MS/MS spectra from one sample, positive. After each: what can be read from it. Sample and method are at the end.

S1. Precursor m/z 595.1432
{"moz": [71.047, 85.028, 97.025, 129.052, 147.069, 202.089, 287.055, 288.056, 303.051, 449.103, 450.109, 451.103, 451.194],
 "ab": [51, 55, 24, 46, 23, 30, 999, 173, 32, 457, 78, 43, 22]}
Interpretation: Ion C30H27O13+, likely [M+H]+ of C30H26O13; structure open. Elutes at 5.4 min.
Candidates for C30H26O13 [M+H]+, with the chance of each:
  Tiliroside, O=C(C=Cc1ccc(O)cc1)OCC1OC(Oc2c(-c3ccc(O)cc3)oc3cc(O)cc(O)c3c2=O)C(O)C(O)C1O 10%
  buddlenoid A, O=C(C=Cc1ccc(O)cc1)OCC1OC(Oc2cc(O)c3c(=O)c(O)c(-c4ccc(O)cc4)oc3c2)C(O)C(O)C1O 5%
  O=C(C=Cc1ccc(O)cc1)OCC1OC(Oc2cc3c(O)cc(=O)cc-3oc2-c2ccc(O)c(O)c2)C(O)C(O)C1O 4%
  7-O-(4-Hydroxycinnamoyl) astragalin, O=C(C=Cc1ccc(O)cc1)Oc1cc(O)c2c(=O)c(OC3OC(CO)C(O)C(O)C3O)c(-c3ccc(O)cc3)oc2c1 3%
  something else 78%
Assigned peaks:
  85.028: C4H5O2+
  287.055: C15H11O6+
  451.103: C24H19O9+ (loss of C6H8O4)

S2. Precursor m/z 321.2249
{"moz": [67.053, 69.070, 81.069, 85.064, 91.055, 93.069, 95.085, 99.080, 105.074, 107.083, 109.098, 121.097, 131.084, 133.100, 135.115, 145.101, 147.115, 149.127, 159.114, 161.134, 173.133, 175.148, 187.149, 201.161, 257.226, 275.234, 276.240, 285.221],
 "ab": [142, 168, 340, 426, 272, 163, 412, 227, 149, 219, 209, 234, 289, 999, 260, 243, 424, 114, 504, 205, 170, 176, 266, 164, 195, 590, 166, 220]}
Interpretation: Best ion formula, uncertain: C16H33O6+. This spectrum alone may not be enough to confirm it. Elutes at 12.0 min.
Assigned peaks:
  67.053: C5H7+
  69.070: C5H9+
  81.069: C6H9+
  85.064: C5H9O+
  91.055: C7H7+
  93.069: C7H9+
  95.085: C7H11+
  99.080: C6H11O+
  131.084: C10H11+ (loss of C6H22O6)
  135.115: C10H15+ (loss of C6H18O6)
  145.101: C11H13+ (loss of C5H20O6)
  147.115: C11H15+ (loss of C5H18O6)
  161.134: C12H17+ (loss of C4H16O6)
  173.133: C13H17+ (loss of C3H16O6)
  175.148: C13H19+ (loss of C3H14O6)
  187.149: C14H19+ (loss of C2H14O6)

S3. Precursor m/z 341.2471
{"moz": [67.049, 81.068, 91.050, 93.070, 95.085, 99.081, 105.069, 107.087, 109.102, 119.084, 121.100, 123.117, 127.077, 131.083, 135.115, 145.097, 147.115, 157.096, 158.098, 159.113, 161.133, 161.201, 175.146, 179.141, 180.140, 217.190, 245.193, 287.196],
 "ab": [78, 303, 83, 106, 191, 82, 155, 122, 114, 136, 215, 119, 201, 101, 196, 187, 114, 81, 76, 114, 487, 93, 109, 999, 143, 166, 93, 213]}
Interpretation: Best ion formula, uncertain: C23H33O2+. Elutes at 10.5 min.
Assigned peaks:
  81.068: C6H9+
  93.070: C7H9+
  95.085: C7H11+
  99.081: C6H11O+
  105.069: C8H9+
  107.087: C8H11+
  109.102: C8H13+
  119.084: C9H11+
  123.117: C9H15+
  147.115: C11H15+ (loss of C12H18O2)
  161.133: C12H17+ (loss of C11H16O2)
  175.146: C13H19+ (loss of C10H14O2)
  179.141: C12H19O+ (loss of C11H14O)

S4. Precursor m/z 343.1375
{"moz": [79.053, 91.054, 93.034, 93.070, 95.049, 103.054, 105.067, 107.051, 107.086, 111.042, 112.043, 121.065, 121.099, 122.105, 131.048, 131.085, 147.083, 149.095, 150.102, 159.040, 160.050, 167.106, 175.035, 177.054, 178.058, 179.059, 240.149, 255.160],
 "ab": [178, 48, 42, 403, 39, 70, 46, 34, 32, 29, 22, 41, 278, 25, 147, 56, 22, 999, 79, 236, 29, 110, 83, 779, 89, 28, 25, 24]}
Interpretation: Best ion formula, uncertain: C16H23O8+. Elutes at 7.4 min.
Assigned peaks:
  79.053: C6H7+
  91.054: C7H7+
  93.034: C6H5O+
  93.070: C7H9+
  103.054: C8H7+
  121.065: C8H9O+
  131.048: C9H7O+
  131.085: C10H11+
  149.095: C10H13O+ (loss of C6H10O7)
  167.106: C10H15O2+ (loss of C6H8O6)
  177.054: C10H9O3+ (loss of C6H14O5)

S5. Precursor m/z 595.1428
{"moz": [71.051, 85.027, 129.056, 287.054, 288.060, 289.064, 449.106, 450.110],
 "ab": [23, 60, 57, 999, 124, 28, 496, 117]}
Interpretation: Ion C30H27O13+, likely [M+H]+ of C30H26O13; structure open. Elutes at 5.7 min.
Candidates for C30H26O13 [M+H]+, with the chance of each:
  Tiliroside, O=C(C=Cc1ccc(O)cc1)OCC1OC(Oc2c(-c3ccc(O)cc3)oc3cc(O)cc(O)c3c2=O)C(O)C(O)C1O 10%
  buddlenoid A, O=C(C=Cc1ccc(O)cc1)OCC1OC(Oc2cc(O)c3c(=O)c(O)c(-c4ccc(O)cc4)oc3c2)C(O)C(O)C1O 5%
  O=C(C=Cc1ccc(O)cc1)OCC1OC(Oc2cc3c(O)cc(=O)cc-3oc2-c2ccc(O)c(O)c2)C(O)C(O)C1O 4%
  7-O-(4-Hydroxycinnamoyl) astragalin, O=C(C=Cc1ccc(O)cc1)Oc1cc(O)c2c(=O)c(OC3OC(CO)C(O)C(O)C3O)c(-c3ccc(O)cc3)oc2c1 3%
  something else 78%
Assigned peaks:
  85.027: C4H5O2+
  129.056: C6H9O3+
  287.054: C15H11O6+

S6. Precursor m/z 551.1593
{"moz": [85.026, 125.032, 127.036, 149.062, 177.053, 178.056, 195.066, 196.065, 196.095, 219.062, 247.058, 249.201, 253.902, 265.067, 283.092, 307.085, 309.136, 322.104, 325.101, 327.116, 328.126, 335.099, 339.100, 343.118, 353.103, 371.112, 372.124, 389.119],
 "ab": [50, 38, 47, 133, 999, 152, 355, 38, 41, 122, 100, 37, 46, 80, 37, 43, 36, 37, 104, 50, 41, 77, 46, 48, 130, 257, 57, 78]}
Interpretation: Best ion formula, uncertain: C22H31O16+. This ion alone may not settle the call. Elutes at 7.1 min.
Assigned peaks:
  177.053: C10H9O3+
  195.066: C10H11O4+
  219.062: C12H11O4+
  247.058: C13H11O5+
  307.085: C8H19O12+
  335.099: C13H19O10+
  343.118: C19H19O6+
  353.103: C20H17O6+ (loss of C2H14O10)
  371.112: C20H19O7+ (loss of C2H12O9)
  389.119: C20H21O8+ (loss of C2H10O8)

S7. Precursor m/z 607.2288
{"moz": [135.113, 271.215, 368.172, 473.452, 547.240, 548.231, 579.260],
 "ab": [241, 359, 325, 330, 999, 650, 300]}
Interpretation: Best ion formula, uncertain: C28H40NaO13+. This scan alone may not settle the call. Elutes at 19.8 min.

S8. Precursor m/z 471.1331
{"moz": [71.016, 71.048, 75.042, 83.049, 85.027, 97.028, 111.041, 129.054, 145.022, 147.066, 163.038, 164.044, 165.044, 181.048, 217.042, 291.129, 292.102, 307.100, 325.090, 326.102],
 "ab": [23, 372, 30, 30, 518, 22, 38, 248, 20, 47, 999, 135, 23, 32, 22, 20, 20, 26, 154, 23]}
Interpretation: Reads as metal adduct ion. Elutes at 6.0 min.

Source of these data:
Source: Eremophila enata
Mass spectrometer: micrOTOF-Q II
Material: leaf extract
Setting: eremean
Phylogenetic clade: h12
Dataset: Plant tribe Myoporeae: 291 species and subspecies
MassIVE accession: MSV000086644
